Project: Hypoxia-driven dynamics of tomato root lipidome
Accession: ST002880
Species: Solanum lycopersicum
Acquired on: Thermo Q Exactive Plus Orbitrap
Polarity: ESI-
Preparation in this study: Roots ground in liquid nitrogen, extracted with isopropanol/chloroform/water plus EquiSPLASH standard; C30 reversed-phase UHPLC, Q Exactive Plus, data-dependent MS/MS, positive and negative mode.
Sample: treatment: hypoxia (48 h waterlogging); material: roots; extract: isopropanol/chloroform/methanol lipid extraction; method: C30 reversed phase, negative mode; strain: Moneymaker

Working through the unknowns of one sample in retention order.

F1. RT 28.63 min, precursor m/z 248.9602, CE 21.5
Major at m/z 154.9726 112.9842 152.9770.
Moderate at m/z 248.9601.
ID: Reads as inorganic or metal-containing ion. (p = 0.80)

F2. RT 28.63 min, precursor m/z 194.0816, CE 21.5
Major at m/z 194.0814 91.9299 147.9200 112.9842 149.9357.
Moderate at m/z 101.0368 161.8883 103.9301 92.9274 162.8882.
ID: Reads as inorganic or metal-containing ion. (p = 0.80) The spectrum may be mixed.

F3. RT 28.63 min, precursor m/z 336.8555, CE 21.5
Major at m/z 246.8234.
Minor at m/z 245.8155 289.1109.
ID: Reads as inorganic or metal-containing ion. (p = 0.65)

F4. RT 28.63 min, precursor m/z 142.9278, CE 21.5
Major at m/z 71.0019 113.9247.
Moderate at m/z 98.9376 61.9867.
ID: Reads as inorganic or metal-containing ion. (p = 0.65) The spectrum may be mixed.

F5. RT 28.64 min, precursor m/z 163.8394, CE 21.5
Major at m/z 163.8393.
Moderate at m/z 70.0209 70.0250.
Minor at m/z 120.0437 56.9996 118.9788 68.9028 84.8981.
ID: Reads as inorganic or metal-containing ion. A better scan would help confirm this. (p = 0.77)

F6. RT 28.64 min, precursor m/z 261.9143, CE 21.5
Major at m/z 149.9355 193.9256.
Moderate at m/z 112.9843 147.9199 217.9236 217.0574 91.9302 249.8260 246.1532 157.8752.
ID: Reads as inorganic or metal-containing ion. (p = 0.80)

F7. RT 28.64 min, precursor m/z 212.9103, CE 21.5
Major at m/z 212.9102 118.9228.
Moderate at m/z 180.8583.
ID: Reads as inorganic or metal-containing ion. (p = 0.80)

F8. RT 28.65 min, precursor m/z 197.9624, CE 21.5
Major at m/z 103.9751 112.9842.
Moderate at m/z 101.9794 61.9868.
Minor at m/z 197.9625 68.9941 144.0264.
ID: Reads as inorganic or metal-containing ion. (p = 0.80)
